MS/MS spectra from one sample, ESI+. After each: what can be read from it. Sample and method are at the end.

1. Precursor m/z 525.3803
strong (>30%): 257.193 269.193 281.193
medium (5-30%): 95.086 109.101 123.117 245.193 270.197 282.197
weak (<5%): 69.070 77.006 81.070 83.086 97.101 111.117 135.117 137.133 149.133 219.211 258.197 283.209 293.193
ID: Composition C30H53O7+; not identified further. This scan alone may not settle the call. Much of the strong signal is not assigned to this ion. tR 4.2 min.

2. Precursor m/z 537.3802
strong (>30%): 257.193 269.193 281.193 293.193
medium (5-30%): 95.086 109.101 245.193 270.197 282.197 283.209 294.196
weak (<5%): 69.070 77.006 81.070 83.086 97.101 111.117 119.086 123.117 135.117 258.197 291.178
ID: The ion at 269.193 would be the monomer if this is a proton-bound dimer. By mass alone: 109.101 C8H13+, 95.086 C7H11+. No formula scored well. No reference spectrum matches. tR 4.2 min.

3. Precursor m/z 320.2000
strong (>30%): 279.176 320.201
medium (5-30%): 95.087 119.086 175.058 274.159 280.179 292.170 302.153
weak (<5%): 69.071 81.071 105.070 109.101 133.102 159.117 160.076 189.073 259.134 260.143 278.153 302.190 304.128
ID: Mass differences fit C2H4 to 292.170. Candidate ion formulas, none certain: C22H26NO+ (64% of fragment height). If right, neutral C22H25NO, [M+H]+. Under C22H26NO+: assigned ions: 292.170 C20H22NO+, 279.176 C20H23O+, 278.153 C19H20NO+, 274.159 C20H20N+, 119.086 C9H11+, 109.101 C8H13+, 105.070 C8H9+. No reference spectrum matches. tR 4.2 min.

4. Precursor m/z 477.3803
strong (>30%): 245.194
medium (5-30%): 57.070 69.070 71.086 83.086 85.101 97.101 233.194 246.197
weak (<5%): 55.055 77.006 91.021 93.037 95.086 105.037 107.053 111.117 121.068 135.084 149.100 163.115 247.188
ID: By mass alone: 97.101 C7H13+, 85.101 C6H13+, 83.086 C6H11+, 71.086 C5H11+, 69.070 C5H9+, 57.070 C4H9+. No formula scored well. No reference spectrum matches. tR 4.2 min.

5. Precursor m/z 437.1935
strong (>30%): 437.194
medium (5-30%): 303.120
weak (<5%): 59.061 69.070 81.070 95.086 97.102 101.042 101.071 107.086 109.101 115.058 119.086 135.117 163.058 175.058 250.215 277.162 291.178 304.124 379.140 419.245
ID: Tentative composition C24H30NaO6+. Confidence 0.54. tR 4.2 min.
Annotated peaks: 69.070: C5H9+; 81.070: C6H9+; 95.086: C7H11+; 97.102: C7H13+; 107.086: C8H11+; 109.101: C8H13+; 119.086: C9H11+; 135.117: C10H15+; 175.058: C5H12NaO5+; 303.120: C15H20NaO5+; 437.194: C24H30NaO6+ precursor

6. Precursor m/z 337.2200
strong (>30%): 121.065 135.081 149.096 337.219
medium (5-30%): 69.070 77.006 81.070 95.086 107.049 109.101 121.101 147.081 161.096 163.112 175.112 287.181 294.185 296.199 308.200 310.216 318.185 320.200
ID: Tentative composition C19H30NO4+. The selected precursor is its M+1 isotope peak. Confidence 0.60. tR 4.2 min.

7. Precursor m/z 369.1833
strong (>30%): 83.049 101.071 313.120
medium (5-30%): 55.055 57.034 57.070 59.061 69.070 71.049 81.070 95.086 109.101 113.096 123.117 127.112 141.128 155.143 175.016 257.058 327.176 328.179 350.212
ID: Mass differences fit C4H8 to 313.120. By mass alone: 123.117 C9H15+, 109.101 C8H13+, 101.071 C4H9N2O+, 95.086 C7H11+, 81.070 C6H9+, 71.049 C4H7O+, 69.070 C5H9+, 59.061 C2H7N2+, 57.070 C4H9+, 57.034 C3H5O+, 55.055 C4H7+. No formula scored well. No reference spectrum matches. tR 4.2 min.

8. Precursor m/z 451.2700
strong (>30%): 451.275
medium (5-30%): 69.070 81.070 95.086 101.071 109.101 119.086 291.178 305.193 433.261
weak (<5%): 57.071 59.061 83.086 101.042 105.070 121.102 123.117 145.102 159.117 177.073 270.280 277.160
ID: Mass differences fit H2O to 433.261. By mass alone: 159.117 C12H15+, 145.102 C11H13+, 123.117 C9H15+, 121.102 C9H13+, 119.086 C9H11+, 109.101 C8H13+, 105.070 C8H9+, 101.071 C4H9N2O+, 95.086 C7H11+, 83.086 C6H11+, 81.070 C6H9+, 69.070 C5H9+, 59.061 C2H7N2+, 57.071 C4H9+. No formula scored well. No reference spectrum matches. tR 4.2 min.

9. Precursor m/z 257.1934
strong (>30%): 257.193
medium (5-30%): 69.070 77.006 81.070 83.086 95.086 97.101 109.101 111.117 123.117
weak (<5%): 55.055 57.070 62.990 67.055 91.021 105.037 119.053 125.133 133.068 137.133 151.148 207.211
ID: Candidate ion formulas, none certain: C15H29OS+ (100% of fragment height). Under C15H29OS+: main product ions: 207.211 C15H27+, 151.148 C11H19+, 137.133 C10H17+, 133.068 C6H13OS+, 125.133 C9H17+, 123.117 C9H15+, 119.053 C5H11OS+, 111.117 C8H15+, 109.101 C8H13+, 105.037 C4H9OS+, 97.101 C7H13+, 95.086 C7H11+, 91.021 C3H7OS+, 83.086 C6H11+, 81.070 C6H9+, 77.006 C2H5OS+, 69.070 C5H9+, 67.055 C5H7+, 62.990 CH3OS+, 57.070 C4H9+, 55.055 C4H7+. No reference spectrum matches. tR 4.2 min.

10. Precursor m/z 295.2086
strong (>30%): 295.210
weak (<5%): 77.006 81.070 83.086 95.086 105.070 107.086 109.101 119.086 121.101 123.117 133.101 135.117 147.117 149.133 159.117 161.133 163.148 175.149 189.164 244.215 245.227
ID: By mass alone: 163.148 C12H19+, 161.133 C12H17+, 149.133 C11H17+, 147.117 C11H15+, 135.117 C10H15+, 133.101 C10H13+, 123.117 C9H15+, 121.101 C9H13+, 119.086 C9H11+, 109.101 C8H13+, 107.086 C8H11+, 105.070 C8H9+, 95.086 C7H11+, 83.086 C6H11+, 81.070 C6H9+. Candidate ion formulas, none certain: C18H31OS+ (96% of fragment height). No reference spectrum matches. tR 4.2 min.

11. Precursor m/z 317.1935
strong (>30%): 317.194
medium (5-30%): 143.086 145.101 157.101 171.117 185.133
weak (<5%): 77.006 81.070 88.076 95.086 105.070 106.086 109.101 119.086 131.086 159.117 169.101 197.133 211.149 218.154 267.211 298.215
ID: By mass alone: 171.117 C13H15+, 169.101 C13H13+, 159.117 C12H15+, 157.101 C12H13+, 145.101 C11H13+, 143.086 C11H11+, 131.086 C10H11+, 119.086 C9H11+, 109.101 C8H13+, 106.086 C4H12NO2+, 105.070 C8H9+, 95.086 C7H11+, 88.076 C4H10NO+, 81.070 C6H9+. No formula scored well. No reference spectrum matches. tR 4.2 min.

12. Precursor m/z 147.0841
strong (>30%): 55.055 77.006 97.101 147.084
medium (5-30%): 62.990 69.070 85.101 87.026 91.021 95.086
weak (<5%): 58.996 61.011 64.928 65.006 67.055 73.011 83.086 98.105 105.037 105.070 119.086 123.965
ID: Ion C7H15OS+, likely [M+H]+ of C7H14OS; structure open. Confidence 0.85. tR 4.2 min.
Annotated peaks: 55.055: C4H7+ loss of C3H8OS; 58.996: C2H3S+ loss of C5H12O; 61.011: C2H5S+ loss of C5H10O; 62.990: CH3OS+ loss of C6H12; 67.055: C5H7+ loss of C2H8OS; 69.070: C5H9+ loss of C2H6OS; 73.011: C3H5S+ loss of C4H10O; 77.006: C2H5OS+ loss of C5H10; 85.101: C6H13+ loss of CH2OS; 87.026: C4H7S+ loss of C3H8O; 91.021: C3H7OS+ loss of C4H8; 95.086: C7H11+ loss of H4OS; 97.101: C7H13+ loss of H2OS; 105.037: C4H9OS+ loss of C3H6; 147.084: C7H15OS+ precursor

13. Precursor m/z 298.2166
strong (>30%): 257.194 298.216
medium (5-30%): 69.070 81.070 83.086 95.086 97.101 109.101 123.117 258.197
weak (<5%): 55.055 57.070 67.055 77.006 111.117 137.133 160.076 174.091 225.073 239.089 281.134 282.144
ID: Composition C20H28NO+; not identified further. Much of the strong signal is not assigned to this ion. tR 4.2 min.

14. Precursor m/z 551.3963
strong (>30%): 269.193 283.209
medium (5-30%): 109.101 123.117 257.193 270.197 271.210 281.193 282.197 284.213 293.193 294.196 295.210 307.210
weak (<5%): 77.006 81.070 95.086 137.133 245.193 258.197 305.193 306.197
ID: By mass alone: 123.117 C9H15+, 109.101 C8H13+. No formula scored well. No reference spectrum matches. tR 4.3 min.

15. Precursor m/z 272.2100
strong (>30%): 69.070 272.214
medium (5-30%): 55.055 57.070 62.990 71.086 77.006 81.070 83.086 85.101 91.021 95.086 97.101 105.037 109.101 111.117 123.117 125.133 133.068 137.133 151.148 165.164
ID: By mass alone: 165.164 C12H21+, 151.148 C11H19+, 137.133 C10H17+, 125.133 C9H17+, 123.117 C9H15+, 111.117 C8H15+, 109.101 C8H13+, 97.101 C7H13+, 95.086 C7H11+, 85.101 C6H13+, 83.086 C6H11+, 81.070 C6H9+, 71.086 C5H11+, 69.070 C5H9+, 57.070 C4H9+, 55.055 C4H7+. No formula scored well. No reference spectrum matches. tR 4.3 min.

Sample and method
Source given for the study: environmental samples
Mass spectrometer: Q Exactive
Preparation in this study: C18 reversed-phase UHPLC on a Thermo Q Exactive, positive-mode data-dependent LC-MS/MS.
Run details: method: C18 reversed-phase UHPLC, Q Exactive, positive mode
Project: EMP 500 Metabolomics
